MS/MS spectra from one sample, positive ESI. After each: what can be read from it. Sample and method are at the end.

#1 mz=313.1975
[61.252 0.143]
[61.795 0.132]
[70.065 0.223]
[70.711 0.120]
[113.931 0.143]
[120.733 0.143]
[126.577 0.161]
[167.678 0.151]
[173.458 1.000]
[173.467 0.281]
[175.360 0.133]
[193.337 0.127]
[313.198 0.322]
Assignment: The ion is C13H25N6O3+. This scan alone may not settle the call. Some main peaks are unassigned, so the spectrum may be mixed. Retention time: 545 s. Collision energy 35.

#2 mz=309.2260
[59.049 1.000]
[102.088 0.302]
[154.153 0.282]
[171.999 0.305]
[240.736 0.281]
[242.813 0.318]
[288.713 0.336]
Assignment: Best ion formula, uncertain: C15H33O6+. This scan alone may not settle the call. The spectrum may be mixed. Retention time: 546 s. Collision energy 35.

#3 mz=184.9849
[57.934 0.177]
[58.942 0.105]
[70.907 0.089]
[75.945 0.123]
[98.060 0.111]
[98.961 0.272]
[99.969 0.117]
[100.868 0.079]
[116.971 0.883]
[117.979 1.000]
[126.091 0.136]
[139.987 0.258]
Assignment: Reads as inorganic or metal-containing ion. Retention time: 547 s. Collision energy 35.

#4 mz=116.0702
[70.065 1.000] C4H8N+ pyrrolinium (proline/pyrrolidine immonium)
[116.070 0.105] precursor
Assignment: [M+H]+ of C5H9NO2, probably Proline, O=C(O)C1CCCN1. This scan alone may not settle the call. Retention time: 547 s. Collision energy 35.
Possible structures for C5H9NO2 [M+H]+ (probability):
  Proline, O=C(O)C1CCCN1 (0.75)
  2-(prop-1-enylamino)acetic acid, CC=CNCC(=O)O (0.03)
  other (0.22)

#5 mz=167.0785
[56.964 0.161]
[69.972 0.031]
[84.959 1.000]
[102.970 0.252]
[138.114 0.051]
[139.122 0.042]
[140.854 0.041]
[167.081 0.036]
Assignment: Reads as inorganic or metal-containing ion. The spectrum may be mixed. Retention time: 548 s. Collision energy 35.

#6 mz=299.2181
[60.055 0.170]
[70.065 0.705] C4H8N+
[112.086 0.171] C5H10N3+
[116.981 0.152]
[169.108 0.351] C7H13N4O+
[214.128 0.226] C8H16N5O2+
[279.268 0.151]
[299.218 1.000] precursor
Assignment: Ion C13H27N6O2+, likely [M+H]+ of C13H26N6O2; structure open. Retention time: 545 s. Collision energy 35.
Possible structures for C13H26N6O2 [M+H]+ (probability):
  NC(N)=NCCCC(N)C(=O)NCC(=O)N1CCCCC1 (in silico) (0.09)
  NC(N)=NCCCC(N)C(=O)NCC(=O)NC1CCCC1 (in silico) (0.06)
  other (0.85)

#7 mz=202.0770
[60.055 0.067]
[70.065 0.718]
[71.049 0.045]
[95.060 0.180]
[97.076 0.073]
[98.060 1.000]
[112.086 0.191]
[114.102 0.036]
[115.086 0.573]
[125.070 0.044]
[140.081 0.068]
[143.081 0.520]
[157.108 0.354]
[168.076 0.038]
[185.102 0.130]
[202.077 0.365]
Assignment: No confident formula. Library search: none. The spectrum may be mixed. Retention time: 547 s. Collision energy 35.

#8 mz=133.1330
[70.065 0.036]
[72.080 1.000] C4H10N+
Assignment: Ion C6H17N2O+, likely [M+H]+ of C6H16N2O; structure open. Retention time: 548 s. Collision energy 35.
Possible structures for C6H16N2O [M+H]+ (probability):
  2-(dimethylamino)-N,N-dimethylethanamine oxide, CN(C)CC[N+](C)(C)[O-] (in silico) (0.06)
  2-[2-(dimethylamino)ethoxy]ethanamine, CN(C)CCOCCN (0.05)
  other (0.89)

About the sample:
Acquired on: Obitrap ID-X Tribrid
Study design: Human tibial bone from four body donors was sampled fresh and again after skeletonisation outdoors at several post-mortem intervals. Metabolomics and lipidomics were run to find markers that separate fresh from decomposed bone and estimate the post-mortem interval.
Method: HILIC, positive ESI, metabolomics
Run type: pooled QC
This injection: material: Bone
Project: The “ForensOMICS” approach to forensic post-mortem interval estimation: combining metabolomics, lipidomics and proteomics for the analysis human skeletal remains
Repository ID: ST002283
